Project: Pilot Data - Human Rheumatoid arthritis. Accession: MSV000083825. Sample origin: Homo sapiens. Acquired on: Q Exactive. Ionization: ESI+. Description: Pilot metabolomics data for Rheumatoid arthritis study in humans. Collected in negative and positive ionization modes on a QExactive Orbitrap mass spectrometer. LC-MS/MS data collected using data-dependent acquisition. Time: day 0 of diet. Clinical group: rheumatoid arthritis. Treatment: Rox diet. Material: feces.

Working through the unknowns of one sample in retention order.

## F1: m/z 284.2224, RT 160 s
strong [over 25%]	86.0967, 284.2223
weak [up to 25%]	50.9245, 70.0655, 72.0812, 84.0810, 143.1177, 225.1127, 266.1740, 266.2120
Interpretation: Best ion formula, uncertain: C16H30NO3+.
Peak assignments: 70.0655 C4H8N+; 72.0812 C4H10N+; 84.0810 C5H10N+; 86.0967 C5H12N+; 266.2120 C16H28NO2+ loss of H2O; 284.2223 precursor

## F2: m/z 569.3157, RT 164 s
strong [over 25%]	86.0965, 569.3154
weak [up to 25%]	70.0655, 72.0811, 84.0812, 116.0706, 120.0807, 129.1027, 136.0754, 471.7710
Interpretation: Low-mass fragments fit 129.1027 C6H13N2O+, 120.0807 C8H10N+, 116.0706 C5H10NO2+, 86.0965 C5H12N+, 84.0812 C5H10N+, 72.0811 C4H10N+, 70.0655 C4H8N+. Possible markers: 120.0807 (phenylalanine immonium), 86.0965 (leucine or isoleucine immonium), 84.0812 (lysine or pipecolate immonium). Ranked ion formulas (unconfirmed): C39H41N2O2+ (score 0.21, explains 60%). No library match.

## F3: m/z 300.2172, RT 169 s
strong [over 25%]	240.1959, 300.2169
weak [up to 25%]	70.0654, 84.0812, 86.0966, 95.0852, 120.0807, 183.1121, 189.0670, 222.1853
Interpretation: C16H30NO4+; most likely C16H29NO4 as [M+H]+. No structure assigned.
Peak assignments: 70.0654 C4H8N+; 86.0966 C5H12N+; 222.1853 C14H24NO+ loss of C2H6O3; 240.1959 C14H26NO2+ loss of C2H4O2; 300.2169 precursor
Structure candidates for C16H29NO4 [M+H]+, most likely first: CC(=O)OC1CCC(CCCCCCCC(=O)O)NC1C (in silico), p=0.14; CCCCCC=CCCCNC(C(=O)O)C(C)OC(C)=O, p=0.10; 10-methoxy-10-oxo-9-piperidin-1-yldecanoic acid, COC(=O)C(CCCCCCCC(=O)O)N1CCCCC1, p=0.03; other, p=0.73

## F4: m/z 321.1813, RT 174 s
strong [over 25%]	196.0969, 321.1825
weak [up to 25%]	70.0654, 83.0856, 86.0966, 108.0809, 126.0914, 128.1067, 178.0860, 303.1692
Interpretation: Best ion formula, uncertain: C17H25N2O4+.
Peak assignments: 70.0654 C4H8N+; 83.0856 C6H11+; 86.0966 C5H12N+; 108.0809 C7H10N+; 126.0914 C7H12NO+; 128.1067 C7H14NO+; 178.0860 C10H12NO2+; 196.0969 C10H14NO3+; 303.1692 C17H23N2O3+ loss of H2O; 321.1825 precursor

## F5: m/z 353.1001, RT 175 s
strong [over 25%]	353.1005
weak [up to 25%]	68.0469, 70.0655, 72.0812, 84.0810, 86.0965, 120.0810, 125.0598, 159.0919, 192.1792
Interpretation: Low-mass fragments fit 159.0919 C10H11N2+, 125.0598 C7H9O2+, 120.0810 C8H10N+, 86.0965 C5H12N+, 84.0810 C5H10N+, 72.0812 C4H10N+, 70.0655 C4H8N+. Possible markers: 159.0919 (tryptophan immonium), 120.0810 (phenylalanine immonium), 86.0965 (leucine or isoleucine immonium). Ranked ion formulas (unconfirmed): C12H21N2O8S+ (score 0.12, explains 85%). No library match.

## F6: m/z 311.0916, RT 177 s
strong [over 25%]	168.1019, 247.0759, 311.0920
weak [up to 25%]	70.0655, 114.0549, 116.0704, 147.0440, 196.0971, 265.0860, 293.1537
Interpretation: Mass differences fit CH2O2 to 265.0860, CH2O2 + H2O to 247.0759. Low-mass fragments fit 116.0704 C5H10NO2+, 114.0549 C5H8NO2+, 70.0655 C4H8N+. No confident formula. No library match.

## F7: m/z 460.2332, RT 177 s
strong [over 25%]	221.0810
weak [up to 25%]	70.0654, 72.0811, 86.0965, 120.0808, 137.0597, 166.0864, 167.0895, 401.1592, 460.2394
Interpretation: Mass differences fit C3H9N to 401.1592. Ranked ion formulas (unconfirmed): C25H34NO7+ (score 0.59, explains 77%). If C25H34NO7+: main product ions: 401.1592 C22H25O7+, 221.0810 C12H13O4+, 166.0864 C9H12NO2+, 137.0597 C8H9O2+. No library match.

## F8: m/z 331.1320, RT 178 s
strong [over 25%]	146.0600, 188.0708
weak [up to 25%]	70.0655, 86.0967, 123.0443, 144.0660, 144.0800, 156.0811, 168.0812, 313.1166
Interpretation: Low-mass fragments fit 156.0811 C11H10N+, 144.0660 C6H10NO3+, 123.0443 C7H7O2+, 86.0967 C5H12N+, 70.0655 C4H8N+. Ranked ion formulas (unconfirmed): C14H23N2O5S+ (score 0.42, explains 72%); C17H20ClN4O+ (score 0.17, explains 68%). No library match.
